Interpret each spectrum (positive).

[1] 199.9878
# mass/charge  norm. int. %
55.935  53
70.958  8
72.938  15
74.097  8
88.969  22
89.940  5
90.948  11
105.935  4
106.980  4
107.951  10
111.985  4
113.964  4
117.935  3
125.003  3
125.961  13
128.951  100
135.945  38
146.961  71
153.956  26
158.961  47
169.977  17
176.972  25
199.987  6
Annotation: Reads as inorganic or metal-containing ion. (p = 0.80). Observed at 11.8 min.

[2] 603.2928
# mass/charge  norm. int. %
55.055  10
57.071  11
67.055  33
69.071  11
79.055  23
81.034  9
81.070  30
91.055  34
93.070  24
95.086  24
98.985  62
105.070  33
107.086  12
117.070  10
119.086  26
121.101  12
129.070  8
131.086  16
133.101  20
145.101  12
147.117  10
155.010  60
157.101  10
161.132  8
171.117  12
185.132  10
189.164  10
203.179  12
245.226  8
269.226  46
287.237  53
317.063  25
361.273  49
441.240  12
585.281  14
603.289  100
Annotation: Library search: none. No confident formula. Observed at 11.8 min.

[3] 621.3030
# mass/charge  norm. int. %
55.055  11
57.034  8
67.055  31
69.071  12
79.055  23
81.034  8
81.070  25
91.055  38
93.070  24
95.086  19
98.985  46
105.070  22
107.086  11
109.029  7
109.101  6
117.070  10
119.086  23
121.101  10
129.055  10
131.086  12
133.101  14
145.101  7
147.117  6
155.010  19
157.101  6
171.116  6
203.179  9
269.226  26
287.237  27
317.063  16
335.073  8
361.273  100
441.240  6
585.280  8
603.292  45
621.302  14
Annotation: Fragment formulas: 98.985 H4O4P+, 91.055 C7H7+, 67.055 C5H7+. Ion formula C29H50O12P+; adduct and structure open. (p = 0.99). Observed at 11.8 min.

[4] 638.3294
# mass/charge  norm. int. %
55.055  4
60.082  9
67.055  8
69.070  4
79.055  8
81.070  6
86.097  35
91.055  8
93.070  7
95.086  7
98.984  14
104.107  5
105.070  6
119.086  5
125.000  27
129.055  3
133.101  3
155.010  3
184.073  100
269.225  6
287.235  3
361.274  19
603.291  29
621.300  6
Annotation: Ion formula probably C29H53NO12P+. A better scan would help confirm this. (p = 0.82). Observed at 11.8 min.

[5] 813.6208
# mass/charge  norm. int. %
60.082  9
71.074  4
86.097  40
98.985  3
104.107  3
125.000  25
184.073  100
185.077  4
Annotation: Ion formula probably C46H87NO8P+. The selected precursor is its M+1 isotope peak. (p = 0.52). Observed at 11.8 min.

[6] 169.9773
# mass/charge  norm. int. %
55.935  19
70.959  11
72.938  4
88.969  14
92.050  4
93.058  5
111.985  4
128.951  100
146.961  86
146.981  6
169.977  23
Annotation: Reads as inorganic or metal-containing ion. (p = 0.80). Observed at 11.9 min.

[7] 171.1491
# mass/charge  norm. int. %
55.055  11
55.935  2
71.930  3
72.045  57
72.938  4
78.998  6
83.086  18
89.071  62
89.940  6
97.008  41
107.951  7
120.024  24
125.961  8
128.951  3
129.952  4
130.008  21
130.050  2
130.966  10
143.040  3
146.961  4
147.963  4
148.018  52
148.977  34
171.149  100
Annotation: Likely formula C9H18N2O ([M+H]+, ion C9H19N2O+). Observed at 11.9 min.

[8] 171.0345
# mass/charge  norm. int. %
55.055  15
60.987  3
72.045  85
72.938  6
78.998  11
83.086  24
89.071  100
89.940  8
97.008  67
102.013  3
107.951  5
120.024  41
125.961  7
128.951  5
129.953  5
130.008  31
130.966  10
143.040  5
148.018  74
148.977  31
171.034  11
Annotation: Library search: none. No confident formula. Observed at 11.9 min.

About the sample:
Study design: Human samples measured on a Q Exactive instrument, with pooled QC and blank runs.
Method: Q Exactive
Run type: pooled QC
Data set: data grenoble-08-06-2020-blabla
Keywords: chu
